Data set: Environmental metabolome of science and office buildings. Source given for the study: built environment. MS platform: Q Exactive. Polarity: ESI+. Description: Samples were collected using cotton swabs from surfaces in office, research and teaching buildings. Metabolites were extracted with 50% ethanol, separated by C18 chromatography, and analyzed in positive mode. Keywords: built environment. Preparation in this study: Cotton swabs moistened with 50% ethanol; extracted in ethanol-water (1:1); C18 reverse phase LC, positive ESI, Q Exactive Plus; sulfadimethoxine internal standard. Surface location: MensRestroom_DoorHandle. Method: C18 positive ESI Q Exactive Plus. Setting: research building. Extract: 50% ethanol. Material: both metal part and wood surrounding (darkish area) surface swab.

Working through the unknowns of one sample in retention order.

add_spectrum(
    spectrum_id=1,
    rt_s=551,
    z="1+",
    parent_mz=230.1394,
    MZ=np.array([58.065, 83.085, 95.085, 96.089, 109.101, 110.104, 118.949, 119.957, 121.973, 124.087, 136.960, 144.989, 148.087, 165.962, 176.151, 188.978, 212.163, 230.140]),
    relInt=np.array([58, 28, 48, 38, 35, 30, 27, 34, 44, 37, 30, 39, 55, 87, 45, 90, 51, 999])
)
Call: The ion is C12H16N5+. This scan alone may not settle the call.

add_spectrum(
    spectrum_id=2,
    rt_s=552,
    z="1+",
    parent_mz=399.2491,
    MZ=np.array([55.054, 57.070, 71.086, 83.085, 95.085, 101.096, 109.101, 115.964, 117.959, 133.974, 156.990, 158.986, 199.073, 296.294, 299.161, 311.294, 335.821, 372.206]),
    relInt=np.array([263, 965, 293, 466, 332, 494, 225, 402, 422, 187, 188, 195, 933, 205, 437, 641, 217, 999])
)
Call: [M+H]+ of C18H39O7P, probably Tri(butoxyethyl)phosphate, CCCCOCCOP(=O)(OCCOCCCC)OCCOCCCC. Confidence 0.87.
Possible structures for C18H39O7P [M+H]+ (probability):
  Tri(butoxyethyl)phosphate, CCCCOCCOP(=O)(OCCOCCCC)OCCOCCCC 0.87
  other 0.13
Annotated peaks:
  55.054 = C4H7+
  57.070 = C4H9+ (piece *CCCC)
  71.086 = C5H11+
  83.085 = C6H11+
  95.085 = C7H11+
  101.096 = C6H13O+ (piece *CCOCCCC)
  109.101 = C8H13+
  156.990 = C2H6O6P+
  199.073 = C6H16O5P+
  299.161 = C12H28O6P+ (piece *OP(=O)(OCCOCCCC)OCCOCCCC)

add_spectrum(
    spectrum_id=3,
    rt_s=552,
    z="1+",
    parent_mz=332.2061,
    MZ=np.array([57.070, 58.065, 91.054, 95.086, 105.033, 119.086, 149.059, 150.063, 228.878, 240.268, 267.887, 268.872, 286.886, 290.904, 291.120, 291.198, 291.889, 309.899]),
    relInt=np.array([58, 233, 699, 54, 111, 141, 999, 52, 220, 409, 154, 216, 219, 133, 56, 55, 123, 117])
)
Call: Tentative composition C16H30NO6+. The call may need more than this one scan. Confidence 0.60.
Annotated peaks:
  57.070 = C4H9+
  58.065 = C3H8N+
  91.054 = C7H7+
  95.086 = C7H11+
  105.033 = C7H5O+
  119.086 = C9H11+
  149.059 = C9H9O2+

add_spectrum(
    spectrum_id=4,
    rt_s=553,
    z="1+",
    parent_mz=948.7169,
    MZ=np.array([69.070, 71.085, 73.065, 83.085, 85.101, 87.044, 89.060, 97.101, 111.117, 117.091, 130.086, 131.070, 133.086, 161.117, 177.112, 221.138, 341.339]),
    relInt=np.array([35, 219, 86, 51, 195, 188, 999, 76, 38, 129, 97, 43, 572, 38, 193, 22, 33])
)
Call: Ion C48H102NO16+, likely [M+NH4]+ of C48H98O16; structure open. Confidence 0.88.
Possible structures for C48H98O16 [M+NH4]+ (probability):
  CCCCCCCCCCCCCCCCCCOCCOCCOCCOCCOCCOCCOCCOCCOCCOCCOCCOCCOCCOCCOCCO 0.48
  other 0.52
Annotated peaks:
  71.085 = C5H11+
  73.065 = C4H9O+
  83.085 = C6H11+
  85.101 = C6H13+
  87.044 = C4H7O2+
  89.060 = C4H9O2+
  97.101 = C7H13+
  117.091 = C6H13O2+
  131.070 = C6H11O3+
  133.086 = C6H13O3+
  177.112 = C8H17O4+

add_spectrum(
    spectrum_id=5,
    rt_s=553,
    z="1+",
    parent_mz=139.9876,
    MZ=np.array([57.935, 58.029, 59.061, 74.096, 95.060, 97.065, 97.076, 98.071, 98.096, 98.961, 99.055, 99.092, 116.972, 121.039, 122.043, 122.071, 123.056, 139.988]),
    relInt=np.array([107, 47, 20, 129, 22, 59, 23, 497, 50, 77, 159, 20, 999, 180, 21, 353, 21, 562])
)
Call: Formula: undetermined. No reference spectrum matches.

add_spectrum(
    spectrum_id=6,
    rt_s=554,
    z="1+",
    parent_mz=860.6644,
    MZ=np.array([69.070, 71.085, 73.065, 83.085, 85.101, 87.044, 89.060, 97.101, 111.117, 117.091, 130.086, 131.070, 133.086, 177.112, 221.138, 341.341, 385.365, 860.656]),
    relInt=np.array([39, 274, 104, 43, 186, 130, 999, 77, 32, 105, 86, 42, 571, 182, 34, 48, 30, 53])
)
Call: Ion C44H94NO14+, likely [M+NH4]+ of C44H90O14; structure open. Confidence 0.86.
Possible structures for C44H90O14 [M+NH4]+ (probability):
  CCCCCCCCCCCCCCCCCCOCCOCCOCCOCCOCCOCCOCCOCCOCCOCCOCCOCCOCCO 0.51
  other 0.49
Annotated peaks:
  71.085 = C5H11+
  73.065 = C4H9O+
  83.085 = C6H11+
  85.101 = C6H13+
  87.044 = C4H7O2+
  89.060 = C4H9O2+
  97.101 = C7H13+
  117.091 = C6H13O2+
  131.070 = C6H11O3+
  133.086 = C6H13O3+
  177.112 = C8H17O4+
  341.341 = C22H45O2+
  860.656 = C44H94NO14+ precursor

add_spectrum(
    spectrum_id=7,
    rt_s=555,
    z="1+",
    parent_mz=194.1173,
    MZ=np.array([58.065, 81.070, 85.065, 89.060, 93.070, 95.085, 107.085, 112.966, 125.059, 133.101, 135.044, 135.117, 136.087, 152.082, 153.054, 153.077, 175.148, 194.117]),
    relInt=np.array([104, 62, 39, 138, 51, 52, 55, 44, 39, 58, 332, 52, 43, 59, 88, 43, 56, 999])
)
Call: Ion C11H16NO2+, likely [M+H]+ of C11H15NO2; structure open. Confidence 0.82.
Annotated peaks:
  58.065 = C3H8N+
  81.070 = C6H9+
  85.065 = C5H9O+
  93.070 = C7H9+
  95.085 = C7H11+
  107.085 = C8H11+
  125.059 = C7H9O2+
  133.101 = C10H13+
  135.044 = C8H7O2+
  135.117 = C10H15+
  194.117 = C11H16NO2+ precursor

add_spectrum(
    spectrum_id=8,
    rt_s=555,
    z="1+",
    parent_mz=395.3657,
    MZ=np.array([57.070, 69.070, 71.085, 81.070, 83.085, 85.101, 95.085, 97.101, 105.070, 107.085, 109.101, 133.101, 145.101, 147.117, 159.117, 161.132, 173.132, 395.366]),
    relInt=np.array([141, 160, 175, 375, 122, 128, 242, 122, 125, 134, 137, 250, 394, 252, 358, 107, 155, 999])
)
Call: Ion C29H47+, likely [M+H-2H2O]+ of C29H50O2; structure open. Class: Steroids and steroid derivatives. Confidence 0.86.
Annotated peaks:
  57.070 = C4H9+
  69.070 = C5H9+
  71.085 = C5H11+
  81.070 = C6H9+
  83.085 = C6H11+
  85.101 = C6H13+
  95.085 = C7H11+
  97.101 = C7H13+
  105.070 = C8H9+
  107.085 = C8H11+
  109.101 = C8H13+
  133.101 = C10H13+
  145.101 = C11H13+
  147.117 = C11H15+
  159.117 = C12H15+
  161.132 = C12H17+
  173.132 = C13H17+
  395.366 = C29H47+ precursor

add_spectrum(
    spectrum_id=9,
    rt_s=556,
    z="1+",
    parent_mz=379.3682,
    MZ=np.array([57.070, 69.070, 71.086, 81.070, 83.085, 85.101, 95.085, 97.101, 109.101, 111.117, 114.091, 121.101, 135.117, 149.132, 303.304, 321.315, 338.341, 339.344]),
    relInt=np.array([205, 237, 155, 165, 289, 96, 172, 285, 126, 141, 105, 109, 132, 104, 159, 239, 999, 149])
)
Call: Tentative composition C24H47N2O+. This ion alone may not settle the call. Confidence 0.65.
Annotated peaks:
  57.070 = C4H9+
  69.070 = C5H9+
  71.086 = C5H11+
  81.070 = C6H9+
  83.085 = C6H11+
  85.101 = C6H13+
  95.085 = C7H11+
  97.101 = C7H13+
  109.101 = C8H13+
  111.117 = C8H15+
  114.091 = C6H12NO+
  121.101 = C9H13+
  135.117 = C10H15+
  149.132 = C11H17+
  303.304 = C22H39+
  321.315 = C22H41O+
  338.341 = C22H44NO+

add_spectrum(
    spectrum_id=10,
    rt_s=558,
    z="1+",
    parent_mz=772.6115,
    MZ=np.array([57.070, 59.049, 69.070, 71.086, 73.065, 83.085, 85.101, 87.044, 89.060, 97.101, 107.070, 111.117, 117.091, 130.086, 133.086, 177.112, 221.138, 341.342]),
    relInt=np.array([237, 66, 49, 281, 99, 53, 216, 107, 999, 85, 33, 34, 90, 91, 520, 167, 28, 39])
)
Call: Tentatively CCCCCCCCCCCCCCCCCCOCCOCCOCCOCCOCCOCCOCCOCCOCCOCCOCCO or a related isomer (C40H82O12, [M+NH4]+). Confidence 0.58.
Possible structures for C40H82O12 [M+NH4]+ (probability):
  CCCCCCCCCCCCCCCCCCOCCOCCOCCOCCOCCOCCOCCOCCOCCOCCOCCO 0.58
  other 0.42
Annotated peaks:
  57.070 = C4H9+
  59.049 = C3H7O+
  69.070 = C5H9+
  71.086 = C5H11+
  73.065 = C4H9O+
  83.085 = C6H11+
  85.101 = C6H13+
  87.044 = C4H7O2+
  89.060 = C4H9O2+
  97.101 = C7H13+
  117.091 = C6H13O2+
  133.086 = C6H13O3+
  177.112 = C8H17O4+

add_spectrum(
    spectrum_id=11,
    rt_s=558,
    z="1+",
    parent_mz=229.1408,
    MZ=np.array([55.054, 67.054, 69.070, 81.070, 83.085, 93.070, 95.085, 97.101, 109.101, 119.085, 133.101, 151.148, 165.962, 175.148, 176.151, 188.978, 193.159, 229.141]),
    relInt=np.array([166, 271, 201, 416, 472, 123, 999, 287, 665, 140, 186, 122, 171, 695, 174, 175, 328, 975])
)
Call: Formula: undetermined. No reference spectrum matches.

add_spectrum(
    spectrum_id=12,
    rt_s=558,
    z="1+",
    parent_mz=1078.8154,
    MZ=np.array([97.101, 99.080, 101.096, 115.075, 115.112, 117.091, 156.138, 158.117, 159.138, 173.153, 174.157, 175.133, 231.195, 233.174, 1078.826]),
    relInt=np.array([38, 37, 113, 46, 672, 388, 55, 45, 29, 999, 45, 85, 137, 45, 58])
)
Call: Fragments with one fitting formula: 173.153 C10H21O2+, 156.138 C9H18NO+, 117.091 C6H13O2+, 115.112 C7H15O+, 101.096 C6H13O+. Formula: undetermined. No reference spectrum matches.

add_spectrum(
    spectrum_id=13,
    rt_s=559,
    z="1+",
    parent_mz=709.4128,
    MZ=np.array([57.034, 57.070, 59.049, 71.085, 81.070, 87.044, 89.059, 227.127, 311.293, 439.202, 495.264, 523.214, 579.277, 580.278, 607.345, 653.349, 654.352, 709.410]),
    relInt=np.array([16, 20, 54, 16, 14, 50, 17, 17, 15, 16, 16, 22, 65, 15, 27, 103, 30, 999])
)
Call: Precursor loses C4H8 to 653.349. Fragments with one fitting formula: 89.059 C4H9O2+, 87.044 C4H7O2+, 81.070 C6H9+, 71.085 C5H11+, 59.049 C3H7O+, 57.070 C4H9+, 57.034 C3H5O+. Possible markers: 89.059 (polyethylene glycol unit). Formula: undetermined. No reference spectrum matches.

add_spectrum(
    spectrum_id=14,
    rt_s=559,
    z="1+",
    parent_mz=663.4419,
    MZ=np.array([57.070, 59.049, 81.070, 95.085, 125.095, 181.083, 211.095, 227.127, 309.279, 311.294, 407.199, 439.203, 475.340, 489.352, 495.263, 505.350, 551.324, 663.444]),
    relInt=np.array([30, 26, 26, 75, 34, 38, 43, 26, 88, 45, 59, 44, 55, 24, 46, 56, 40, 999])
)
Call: Tentative composition C36H64NaO9+.
Annotated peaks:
  57.070 = C4H9+
  59.049 = C3H7O+
  81.070 = C6H9+
  95.085 = C7H11+
  125.095 = C8H13O+
  181.083 = C8H14NaO3+
  211.095 = C9H16NaO4+
  227.127 = C12H19O4+
  309.279 = C20H37O2+
  311.294 = C20H39O2+
  505.350 = C28H50NaO6+
  663.444 = C36H64NaO9+ precursor

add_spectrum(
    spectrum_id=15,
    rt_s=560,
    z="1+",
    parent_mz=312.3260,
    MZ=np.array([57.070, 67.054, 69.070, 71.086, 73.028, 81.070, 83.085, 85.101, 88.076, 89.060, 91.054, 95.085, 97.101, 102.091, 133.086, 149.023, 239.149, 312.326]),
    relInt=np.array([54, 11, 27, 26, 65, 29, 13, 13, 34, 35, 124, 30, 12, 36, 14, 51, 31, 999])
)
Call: The ion is C20H42NO+. May be an in-source fragment.

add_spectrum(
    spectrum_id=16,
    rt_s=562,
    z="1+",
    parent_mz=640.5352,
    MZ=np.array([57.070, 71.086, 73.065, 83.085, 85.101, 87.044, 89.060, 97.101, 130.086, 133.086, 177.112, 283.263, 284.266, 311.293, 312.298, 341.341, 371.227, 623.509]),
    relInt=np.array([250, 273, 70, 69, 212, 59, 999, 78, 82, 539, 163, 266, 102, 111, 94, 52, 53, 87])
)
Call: Tentatively CCCCCCCCCCCCCCCCCCOCCOCCOCCOCCOCCOCCOCCOCCO or a related isomer (C34H70O9, [M+NH4]+). Confidence 0.60.
Possible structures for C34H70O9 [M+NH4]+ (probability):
  CCCCCCCCCCCCCCCCCCOCCOCCOCCOCCOCCOCCOCCOCCO 0.60
  other 0.40
Annotated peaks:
  57.070 = C4H9+
  71.086 = C5H11+
  73.065 = C4H9O+
  83.085 = C6H11+
  85.101 = C6H13+
  87.044 = C4H7O2+
  97.101 = C7H13+
  283.263 = C18H35O2+
  311.293 = C20H39O2+
  341.341 = C22H45O2+
  371.227 = C16H35O9+
  623.509 = C34H71O9+

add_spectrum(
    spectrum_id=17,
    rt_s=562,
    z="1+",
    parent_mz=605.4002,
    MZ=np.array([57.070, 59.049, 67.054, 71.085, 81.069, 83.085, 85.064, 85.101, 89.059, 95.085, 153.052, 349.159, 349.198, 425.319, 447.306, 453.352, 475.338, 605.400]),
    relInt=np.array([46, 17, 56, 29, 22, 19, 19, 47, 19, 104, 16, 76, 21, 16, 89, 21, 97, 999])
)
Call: Tentative composition C33H58NaO8+.
Annotated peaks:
  57.070 = C4H9+
  59.049 = C3H7O+
  67.054 = C5H7+
  71.085 = C5H11+
  81.069 = C6H9+
  83.085 = C6H11+
  85.064 = C5H9O+
  85.101 = C6H13+
  95.085 = C7H11+
  153.052 = C6H10NaO3+
  349.198 = C18H30NaO5+
  447.306 = C25H44NaO5+
  475.338 = C27H48NaO5+
  605.400 = C33H58NaO8+ precursor

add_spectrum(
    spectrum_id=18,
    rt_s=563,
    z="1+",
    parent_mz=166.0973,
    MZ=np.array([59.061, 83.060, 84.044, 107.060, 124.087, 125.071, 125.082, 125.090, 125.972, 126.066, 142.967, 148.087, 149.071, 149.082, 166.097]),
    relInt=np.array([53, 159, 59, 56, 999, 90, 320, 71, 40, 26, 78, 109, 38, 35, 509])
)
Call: Ion C8H12N3O+, likely [M+H]+ of C8H11N3O; structure open. Confidence 0.89.
Possible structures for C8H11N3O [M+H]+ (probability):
  N-(2,5-dimethylpyrimidin-4-yl)acetamide, CC(=O)Nc1nc(C)ncc1C (in silico) 0.09
  CC(=O)Nc1cnc(C)nc1C (in silico) 0.04
  CC(=O)Nc1nc(C)cnc1C (in silico) 0.04
  other 0.83
Annotated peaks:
  59.061 = C2H7N2+
  83.060 = C4H7N2+
  84.044 = C4H6NO+
  107.060 = C6H7N2+
  124.087 = C6H10N3+
  125.071 = C6H9N2O+
  148.087 = C8H10N3+
  166.097 = C8H12N3O+ precursor

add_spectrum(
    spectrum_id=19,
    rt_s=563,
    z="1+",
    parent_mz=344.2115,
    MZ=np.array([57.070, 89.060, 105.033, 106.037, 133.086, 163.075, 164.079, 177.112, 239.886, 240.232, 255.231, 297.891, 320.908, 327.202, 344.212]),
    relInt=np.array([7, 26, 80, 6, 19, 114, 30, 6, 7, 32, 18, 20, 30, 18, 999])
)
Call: Fragments with one fitting formula: 133.086 C6H13O3+, 89.060 C4H9O2+, 57.070 C4H9+. Possible markers: 133.086 (polyethylene glycol unit), 89.060 (polyethylene glycol unit). Formula: undetermined. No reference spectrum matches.

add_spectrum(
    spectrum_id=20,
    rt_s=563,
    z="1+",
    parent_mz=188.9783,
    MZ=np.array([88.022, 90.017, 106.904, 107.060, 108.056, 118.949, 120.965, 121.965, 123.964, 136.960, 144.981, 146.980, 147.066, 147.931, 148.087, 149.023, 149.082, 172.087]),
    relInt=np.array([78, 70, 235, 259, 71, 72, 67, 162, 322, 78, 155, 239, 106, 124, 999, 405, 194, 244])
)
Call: Formula: undetermined. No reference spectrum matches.

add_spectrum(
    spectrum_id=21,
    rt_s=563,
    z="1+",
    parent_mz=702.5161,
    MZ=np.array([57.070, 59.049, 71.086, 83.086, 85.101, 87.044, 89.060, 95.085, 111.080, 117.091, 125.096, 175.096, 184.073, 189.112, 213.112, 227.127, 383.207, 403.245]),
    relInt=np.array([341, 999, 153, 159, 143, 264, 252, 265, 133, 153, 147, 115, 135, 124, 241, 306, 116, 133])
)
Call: Tentative composition C38H72NO10+.
Annotated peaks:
  57.070 = C4H9+
  59.049 = C3H7O+
  71.086 = C5H11+
  83.086 = C6H11+
  85.101 = C6H13+
  87.044 = C4H7O2+
  95.085 = C7H11+
  111.080 = C7H11O+
  117.091 = C6H13O2+
  125.096 = C8H13O+
  175.096 = C8H15O4+
  184.073 = C9H12O4+•
  189.112 = C9H17O4+
  213.112 = C11H17O4+
  227.127 = C12H19O4+
  383.207 = C20H31O7+

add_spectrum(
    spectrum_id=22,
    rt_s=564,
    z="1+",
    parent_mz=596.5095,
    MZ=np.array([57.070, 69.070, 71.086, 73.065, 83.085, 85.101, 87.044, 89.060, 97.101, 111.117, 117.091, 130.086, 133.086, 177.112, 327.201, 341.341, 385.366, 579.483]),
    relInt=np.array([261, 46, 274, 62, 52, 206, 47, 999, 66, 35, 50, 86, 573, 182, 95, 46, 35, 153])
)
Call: Tentatively CCCCCCCCCCCCCCCCCCOCCOCCOCCOCCOCCOCCOCCO or a related isomer (C32H66O8, [M+NH4]+). Class: Organooxygen compounds. Confidence 0.51.
Possible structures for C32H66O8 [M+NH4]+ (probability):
  CCCCCCCCCCCCCCCCCCOCCOCCOCCOCCOCCOCCOCCO 0.51
  other 0.49
Annotated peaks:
  57.070 = C4H9+
  69.070 = C5H9+
  71.086 = C5H11+
  73.065 = C4H9O+
  83.085 = C6H11+
  85.101 = C6H13+
  87.044 = C4H7O2+
  97.101 = C7H13+
  117.091 = C6H13O2+
  327.201 = C14H31O8+
  579.483 = C32H67O8+

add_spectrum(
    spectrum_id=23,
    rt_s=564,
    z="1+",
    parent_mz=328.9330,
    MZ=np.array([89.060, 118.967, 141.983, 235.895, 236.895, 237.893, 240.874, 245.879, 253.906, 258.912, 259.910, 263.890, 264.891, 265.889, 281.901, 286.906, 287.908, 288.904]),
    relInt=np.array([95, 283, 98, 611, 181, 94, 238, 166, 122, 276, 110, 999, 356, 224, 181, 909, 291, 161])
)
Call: Likely inorganic or metal-containing ion. Confidence 0.80.

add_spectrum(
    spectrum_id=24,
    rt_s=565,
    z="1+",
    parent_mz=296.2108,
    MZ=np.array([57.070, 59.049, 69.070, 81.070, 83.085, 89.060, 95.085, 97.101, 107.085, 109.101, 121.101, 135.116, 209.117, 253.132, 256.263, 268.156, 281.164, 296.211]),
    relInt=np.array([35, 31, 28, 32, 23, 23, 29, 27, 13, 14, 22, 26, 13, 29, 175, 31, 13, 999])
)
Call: Fragments with one fitting formula: 135.116 C10H15+, 121.101 C9H13+, 109.101 C8H13+, 107.085 C8H11+, 97.101 C7H13+, 95.085 C7H11+, 89.060 C4H9O2+, 83.085 C6H11+, 81.070 C6H9+, 69.070 C5H9+, 59.049 C3H7O+, 57.070 C4H9+. Formula: undetermined. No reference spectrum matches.

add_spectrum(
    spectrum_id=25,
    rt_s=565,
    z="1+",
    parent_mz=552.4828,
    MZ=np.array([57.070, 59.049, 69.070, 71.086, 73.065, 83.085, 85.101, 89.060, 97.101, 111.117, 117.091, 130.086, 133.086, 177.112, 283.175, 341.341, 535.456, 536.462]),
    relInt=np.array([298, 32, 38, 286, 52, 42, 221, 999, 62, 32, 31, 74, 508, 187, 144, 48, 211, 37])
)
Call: Tentatively CCCCCCCCCCCCCCCCCCOCCOCCOCCOCCOCCOCCO or a related isomer (C30H62O7, [M+NH4]+). Class: Organooxygen compounds. Confidence 0.67.
Possible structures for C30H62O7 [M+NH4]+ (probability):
  CCCCCCCCCCCCCCCCCCOCCOCCOCCOCCOCCOCCO 0.67
  other 0.33
Annotated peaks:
  57.070 = C4H9+
  71.086 = C5H11+
  73.065 = C4H9O+
  83.085 = C6H11+
  85.101 = C6H13+
  97.101 = C7H13+
  283.175 = C12H27O7+
  535.456 = C30H63O7+
